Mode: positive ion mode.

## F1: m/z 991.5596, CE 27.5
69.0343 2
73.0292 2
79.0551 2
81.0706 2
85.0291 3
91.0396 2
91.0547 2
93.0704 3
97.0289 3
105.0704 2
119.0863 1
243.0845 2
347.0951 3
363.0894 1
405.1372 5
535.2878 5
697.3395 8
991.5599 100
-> Best ion formula, uncertain: C51H84NaO17+.
Fragment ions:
69.0343: C4H5O+
73.0292: C3H5O2+
79.0551: C6H7+
81.0706: C6H9+
85.0291: C4H5O2+
91.0396: C3H7O3+
91.0547: C7H7+
93.0704: C7H9+
97.0289: C5H5O2+
105.0704: C8H9+
119.0863: C9H11+
243.0845: C9H16NaO6+
347.0951: C12H20NaO10+
363.0894: C12H20NaO11+
405.1372: C15H26NaO11+
697.3395: C33H54NaO14+
991.5599: C51H84NaO17+ precursor

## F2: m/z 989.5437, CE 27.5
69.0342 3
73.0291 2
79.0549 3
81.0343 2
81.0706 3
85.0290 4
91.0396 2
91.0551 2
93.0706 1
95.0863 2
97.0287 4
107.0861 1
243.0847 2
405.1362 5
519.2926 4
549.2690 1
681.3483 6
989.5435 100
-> Best ion formula, uncertain: C51H82NaO17+.
Fragment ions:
69.0342: C4H5O+
73.0291: C3H5O2+
79.0549: C6H7+
81.0343: C5H5O+
81.0706: C6H9+
85.0290: C4H5O2+
91.0396: C3H7O3+
91.0551: C7H7+
93.0706: C7H9+
95.0863: C7H11+
97.0287: C5H5O2+
107.0861: C8H11+
243.0847: C9H16NaO6+
405.1362: C15H26NaO11+
519.2926: C27H44NaO8+
989.5435: C51H82NaO17+ precursor

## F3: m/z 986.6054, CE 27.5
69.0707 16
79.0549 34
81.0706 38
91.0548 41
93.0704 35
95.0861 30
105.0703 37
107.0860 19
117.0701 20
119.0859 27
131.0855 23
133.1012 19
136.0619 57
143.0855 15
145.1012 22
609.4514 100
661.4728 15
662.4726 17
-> Small ions: 145.1012 C11H13+, 143.0855 C11H11+, 136.0619 C5H6N5+, 133.1012 C10H13+, 131.0855 C10H11+, 119.0859 C9H11+, 117.0701 C9H9+, 107.0860 C8H11+, 105.0703 C8H9+, 95.0861 C7H11+, 93.0704 C7H9+, 91.0548 C7H7+.

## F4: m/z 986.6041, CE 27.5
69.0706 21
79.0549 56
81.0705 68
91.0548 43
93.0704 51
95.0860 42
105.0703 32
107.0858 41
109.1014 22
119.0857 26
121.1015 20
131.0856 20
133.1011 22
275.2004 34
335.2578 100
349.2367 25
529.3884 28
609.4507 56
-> Small ions: 133.1011 C10H13+, 131.0856 C10H11+, 121.1015 C9H13+, 119.0857 C9H11+, 109.1014 C8H13+, 107.0858 C8H11+, 105.0703 C8H9+, 95.0860 C7H11+, 93.0704 C7H9+, 91.0548 C7H7+.

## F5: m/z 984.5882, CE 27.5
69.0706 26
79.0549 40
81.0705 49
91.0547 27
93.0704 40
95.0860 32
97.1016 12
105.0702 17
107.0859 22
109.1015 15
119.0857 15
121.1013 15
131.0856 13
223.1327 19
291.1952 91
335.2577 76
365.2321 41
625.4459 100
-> Small ions: 131.0856 C10H11+, 121.1013 C9H13+, 119.0857 C9H11+, 109.1015 C8H13+, 107.0859 C8H11+, 105.0702 C8H9+, 97.1016 C7H13+, 95.0860 C7H11+, 93.0704 C7H9+, 91.0547 C7H7+.

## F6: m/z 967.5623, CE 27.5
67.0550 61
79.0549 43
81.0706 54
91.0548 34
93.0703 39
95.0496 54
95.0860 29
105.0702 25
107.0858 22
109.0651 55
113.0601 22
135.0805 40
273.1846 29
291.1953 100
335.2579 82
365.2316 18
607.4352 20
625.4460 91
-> Best ion formula, uncertain: C51H83O17+.
Fragment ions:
67.0550: C5H7+
79.0549: C6H7+
81.0706: C6H9+
91.0548: C7H7+
93.0703: C7H9+
95.0496: C6H7O+
95.0860: C7H11+
105.0702: C8H9+
107.0858: C8H11+
109.0651: C7H9O+
113.0601: C6H9O2+
135.0805: C9H11O+
273.1846: C18H25O2+
291.1953: C18H27O3+
335.2579: C21H35O3+
365.2316: C21H33O5+
607.4352: C39H59O5+
625.4460: C39H61O6+

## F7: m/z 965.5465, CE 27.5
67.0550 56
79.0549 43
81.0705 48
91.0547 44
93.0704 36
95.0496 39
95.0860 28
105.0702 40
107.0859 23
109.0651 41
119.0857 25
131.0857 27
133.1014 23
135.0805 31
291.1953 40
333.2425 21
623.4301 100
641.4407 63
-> Likely formula C51H80O17 ([M+H]+, ion C51H81O17+).
Structure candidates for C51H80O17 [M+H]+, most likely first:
arabidopside D, CCC=CCC1C(=O)C=CC1CCCCCCCC(=O)OCC(COC1OC(COC2OC(CO)C(O)C(O)C2O)C(O)C(O)C1O)OC(=O)CCCCCCCC1C=CC(=O)C1CC=CCC 22%
not listed 78%
Fragment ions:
67.0550: C5H7+
79.0549: C6H7+
81.0705: C6H9+
91.0547: C7H7+
93.0704: C7H9+
95.0496: C6H7O+
95.0860: C7H11+
105.0702: C8H9+
107.0859: C8H11+
109.0651: C7H9O+
119.0857: C9H11+
131.0857: C10H11+
133.1014: C10H13+
135.0805: C9H11O+
291.1953: C18H27O3+
333.2425: C21H33O3+
623.4301: C39H59O6+
641.4407: C39H61O7+

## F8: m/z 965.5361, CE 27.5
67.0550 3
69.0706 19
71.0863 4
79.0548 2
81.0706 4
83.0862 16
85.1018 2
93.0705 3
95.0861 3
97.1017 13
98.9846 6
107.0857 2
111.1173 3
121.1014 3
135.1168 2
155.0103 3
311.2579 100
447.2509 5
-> Best ion formula, uncertain: C44H87O18P2+.
Fragment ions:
69.0706: C5H9+
71.0863: C5H11+
81.0706: C6H9+
83.0862: C6H11+
97.1017: C7H13+
98.9846: H4O4P+
311.2579: C19H35O3+
447.2509: C22H40O7P+

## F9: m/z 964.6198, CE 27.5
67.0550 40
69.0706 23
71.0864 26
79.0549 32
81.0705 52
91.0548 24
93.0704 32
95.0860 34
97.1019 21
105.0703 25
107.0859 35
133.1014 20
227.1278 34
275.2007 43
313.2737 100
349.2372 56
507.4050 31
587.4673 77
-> Small ions: 133.1014 C10H13+, 107.0859 C8H11+, 105.0703 C8H9+, 95.0860 C7H11+, 93.0704 C7H9+, 91.0548 C7H7+.

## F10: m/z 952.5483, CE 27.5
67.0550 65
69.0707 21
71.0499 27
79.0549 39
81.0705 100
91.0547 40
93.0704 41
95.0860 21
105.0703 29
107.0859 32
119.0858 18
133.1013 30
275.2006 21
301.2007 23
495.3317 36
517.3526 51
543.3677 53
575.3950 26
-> Small ions: 133.1013 C10H13+, 119.0858 C9H11+, 107.0859 C8H11+, 105.0703 C8H9+, 95.0860 C7H11+, 93.0704 C7H9+, 91.0547 C7H7+.

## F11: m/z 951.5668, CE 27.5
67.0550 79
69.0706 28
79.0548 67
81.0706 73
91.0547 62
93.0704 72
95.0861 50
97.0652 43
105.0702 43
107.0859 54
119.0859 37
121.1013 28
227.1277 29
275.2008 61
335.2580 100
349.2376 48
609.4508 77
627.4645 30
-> Small ions: 121.1013 C9H13+, 119.0859 C9H11+, 107.0859 C8H11+, 105.0702 C8H9+, 97.0652 C6H9O+, 95.0861 C7H11+, 93.0704 C7H9+, 91.0547 C7H7+.

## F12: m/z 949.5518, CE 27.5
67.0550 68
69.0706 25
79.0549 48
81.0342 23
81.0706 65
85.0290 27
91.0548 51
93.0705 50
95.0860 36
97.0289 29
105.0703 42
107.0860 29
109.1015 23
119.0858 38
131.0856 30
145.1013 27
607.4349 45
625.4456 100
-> Neutral losses: C12H20O10 to 625.4456. Small ions: 145.1013 C11H13+, 131.0856 C10H11+, 119.0858 C9H11+, 109.1015 C8H13+, 107.0860 C8H11+, 105.0703 C8H9+, 97.0289 C5H5O2+, 95.0860 C7H11+, 91.0548 C7H7+, 85.0290 C4H5O2+.

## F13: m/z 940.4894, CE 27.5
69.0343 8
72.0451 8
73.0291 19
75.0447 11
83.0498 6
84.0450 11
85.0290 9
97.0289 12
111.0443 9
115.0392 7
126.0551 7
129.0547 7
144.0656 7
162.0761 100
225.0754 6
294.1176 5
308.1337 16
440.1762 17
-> Small ions: 162.0761 C6H12NO4+, 144.0656 C6H10NO3+, 129.0547 C6H9O3+, 126.0551 C6H8NO2+, 115.0392 C5H7O3+, 111.0443 C6H7O2+, 97.0289 C5H5O2+.

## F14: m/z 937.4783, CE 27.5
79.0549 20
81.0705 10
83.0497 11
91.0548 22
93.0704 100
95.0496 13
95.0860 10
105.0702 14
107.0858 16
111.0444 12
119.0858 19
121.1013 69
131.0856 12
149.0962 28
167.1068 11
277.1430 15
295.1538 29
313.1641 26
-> Best ion formula, uncertain: C48H73O18+.
Fragment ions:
79.0549: C6H7+
81.0705: C6H9+
83.0497: C5H7O+
91.0548: C7H7+
93.0704: C7H9+
95.0496: C6H7O+
95.0860: C7H11+
105.0702: C8H9+
107.0858: C8H11+
111.0444: C6H7O2+
119.0858: C9H11+
121.1013: C9H13+
131.0856: C10H11+
149.0962: C10H13O+
167.1068: C10H15O2+
277.1430: C16H21O4+
295.1538: C16H23O5+
313.1641: C16H25O6+

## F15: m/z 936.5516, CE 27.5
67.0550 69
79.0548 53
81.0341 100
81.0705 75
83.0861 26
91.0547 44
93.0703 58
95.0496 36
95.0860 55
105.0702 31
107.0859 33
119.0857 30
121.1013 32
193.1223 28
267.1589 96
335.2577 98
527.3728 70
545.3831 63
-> Small ions: 121.1013 C9H13+, 119.0857 C9H11+, 107.0859 C8H11+, 105.0702 C8H9+, 95.0860 C7H11+, 95.0496 C6H7O+, 93.0703 C7H9+, 91.0547 C7H7+.

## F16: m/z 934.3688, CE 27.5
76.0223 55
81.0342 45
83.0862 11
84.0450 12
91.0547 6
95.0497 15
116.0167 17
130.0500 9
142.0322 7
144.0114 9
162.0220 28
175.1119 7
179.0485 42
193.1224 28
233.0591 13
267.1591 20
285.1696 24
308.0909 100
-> Small ions: 130.0500 C5H8NO3+, 95.0497 C6H7O+, 91.0547 C7H7+.

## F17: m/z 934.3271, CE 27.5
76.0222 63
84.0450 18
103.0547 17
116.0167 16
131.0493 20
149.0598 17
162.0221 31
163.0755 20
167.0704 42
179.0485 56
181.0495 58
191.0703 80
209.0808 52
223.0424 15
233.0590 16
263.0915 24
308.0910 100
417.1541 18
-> Small ions: 167.0704 C9H11O3+, 103.0547 C8H7+.

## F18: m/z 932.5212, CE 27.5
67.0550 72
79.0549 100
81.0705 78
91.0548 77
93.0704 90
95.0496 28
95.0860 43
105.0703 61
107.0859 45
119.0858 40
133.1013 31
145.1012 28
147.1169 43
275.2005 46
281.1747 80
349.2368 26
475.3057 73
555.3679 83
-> Likely formula C46H74O18 ([M+NH4]+, ion C46H78NO18+).
Fragment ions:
67.0550: C5H7+
79.0549: C6H7+
81.0705: C6H9+
91.0548: C7H7+
93.0704: C7H9+
95.0496: C6H7O+
95.0860: C7H11+
105.0703: C8H9+
107.0859: C8H11+
119.0858: C9H11+
133.1013: C10H13+
145.1012: C11H13+
147.1169: C11H15+
275.2005: C18H27O2+
281.1747: C16H25O4+
349.2368: C21H33O4+
475.3057: C28H43O6+
555.3679: C34H51O6+

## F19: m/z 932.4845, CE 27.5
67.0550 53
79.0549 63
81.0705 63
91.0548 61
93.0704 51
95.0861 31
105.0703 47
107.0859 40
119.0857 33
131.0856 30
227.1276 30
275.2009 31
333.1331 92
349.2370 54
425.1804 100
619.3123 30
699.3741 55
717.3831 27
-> Best ion formula, uncertain: C45H74NO19+.
Fragment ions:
67.0550: C5H7+
79.0549: C6H7+
81.0705: C6H9+
91.0548: C7H7+
93.0704: C7H9+
95.0861: C7H11+
105.0703: C8H9+
107.0859: C8H11+
119.0857: C9H11+
131.0856: C10H11+
227.1276: C12H19O4+
275.2009: C18H27O2+
333.1331: C18H21O6+
349.2370: C21H33O4+
425.1804: C21H29O9+
619.3123: C33H47O11+

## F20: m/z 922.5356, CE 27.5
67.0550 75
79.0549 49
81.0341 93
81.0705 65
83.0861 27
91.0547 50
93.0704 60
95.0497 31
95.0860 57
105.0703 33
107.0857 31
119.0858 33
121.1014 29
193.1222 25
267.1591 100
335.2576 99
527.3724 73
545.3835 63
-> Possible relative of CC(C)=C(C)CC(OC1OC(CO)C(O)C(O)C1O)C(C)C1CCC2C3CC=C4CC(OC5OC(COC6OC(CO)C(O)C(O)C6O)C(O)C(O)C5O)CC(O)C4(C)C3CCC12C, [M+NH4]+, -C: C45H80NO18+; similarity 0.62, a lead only. Small ions: 121.1014 C9H13+, 119.0858 C9H11+, 107.0857 C8H11+, 105.0703 C8H9+, 95.0860 C7H11+, 95.0497 C6H7O+, 93.0704 C7H9+, 91.0547 C7H7+.

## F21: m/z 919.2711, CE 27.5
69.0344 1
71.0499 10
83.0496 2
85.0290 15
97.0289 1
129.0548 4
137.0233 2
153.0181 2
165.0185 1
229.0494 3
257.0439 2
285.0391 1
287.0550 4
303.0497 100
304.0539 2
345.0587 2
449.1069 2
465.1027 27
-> Tentatively CC1OC(OCC2OC(OC3C(Oc4c(-c5ccc(O)c(O)c5)oc5cc(OC6OC(C)C(O)C(O)C6O)cc(O)c5c4=O)OC(CO)C(O)C3O)C(O)C(O)C2O)C(O)C(O)C1O or a related isomer (C39H50O25, [M+H]+). Class: Flavonoids.
Structure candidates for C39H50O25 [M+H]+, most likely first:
CC1OC(OCC2OC(Oc3c(-c4ccc(O)c(O)c4)oc4cc(OC5OC(CO)C(O)C(O)C5O)cc(O)c4c3=O)C(OC3OC(C)C(O)C(O)C3O)C(O)C2O)C(O)C(O)C1O 24%
Quercetin 3-(glucosyl-(1->4)-rhamnoside) 7-rutinoside, CC1OC(OCC2OC(Oc3cc(O)c4c(=O)c(OC5OC(C)C(OC6OC(CO)C(O)C(O)C6O)C(O)C5O)c(-c5ccc(O)c(O)c5)oc4c3)C(O)C(O)C2O)C(O)C(O)C1O 14%
CC1OC(OCC2OC(OC3C(Oc4c(-c5ccc(O)c(O)c5)oc5cc(OC6OC(C)C(O)C(O)C6O)cc(O)c5c4=O)OC(CO)C(O)C3O)C(O)C(O)C2O)C(O)C(O)C1O 6%
not listed 56%
Fragment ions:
71.0499: C4H7O+
85.0290: C4H5O2+
303.0497: C15H11O7+
465.1027: C21H21O12+

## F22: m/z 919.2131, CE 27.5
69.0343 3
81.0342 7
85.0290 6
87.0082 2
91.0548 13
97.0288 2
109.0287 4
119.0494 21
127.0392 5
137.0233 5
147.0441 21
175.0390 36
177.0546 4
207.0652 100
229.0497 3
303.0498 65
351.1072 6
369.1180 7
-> Best ion formula, uncertain: C41H43O24+.
Fragment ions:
81.0342: C5H5O+
85.0290: C4H5O2+
91.0548: C7H7+
109.0287: C6H5O2+
119.0494: C8H7O+
127.0392: C6H7O3+
137.0233: C7H5O3+
147.0441: C9H7O2+
175.0390: C10H7O3+
177.0546: C10H9O3+
207.0652: C11H11O4+
303.0498: C15H11O7+
351.1072: C17H19O8+
369.1180: C17H21O9+

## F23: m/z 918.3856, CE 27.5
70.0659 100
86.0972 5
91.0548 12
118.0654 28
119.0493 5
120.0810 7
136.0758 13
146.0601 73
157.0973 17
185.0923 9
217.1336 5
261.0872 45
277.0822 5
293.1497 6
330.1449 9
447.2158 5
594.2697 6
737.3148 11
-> Small ions: 157.0973 C7H13N2O2+, 136.0758 C8H10NO+, 120.0810 C8H10N+, 118.0654 C8H8N+, 91.0548 C7H7+.

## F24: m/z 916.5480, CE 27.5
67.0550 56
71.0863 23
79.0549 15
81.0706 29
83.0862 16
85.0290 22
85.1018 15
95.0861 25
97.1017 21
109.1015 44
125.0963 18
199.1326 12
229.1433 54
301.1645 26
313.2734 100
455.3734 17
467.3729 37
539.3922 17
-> Small ions: 125.0963 C8H13O+, 109.1015 C8H13+, 97.1017 C7H13+, 95.0861 C7H11+.

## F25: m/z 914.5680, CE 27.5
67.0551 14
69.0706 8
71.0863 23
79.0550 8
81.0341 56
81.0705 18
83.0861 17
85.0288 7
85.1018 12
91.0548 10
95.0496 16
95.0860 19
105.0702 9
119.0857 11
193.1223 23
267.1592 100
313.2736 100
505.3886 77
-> Small ions: 119.0857 C9H11+, 105.0702 C8H9+, 95.0860 C7H11+, 95.0496 C6H7O+, 91.0548 C7H7+, 85.0288 C4H5O2+, 83.0861 C6H11+.

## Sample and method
Species named by the depositors: Albizia julibrissin
Instrument: Q Exactive
Data set: Reference metabolome of Albizia julibrissin, several tissues, redundant spectra removed
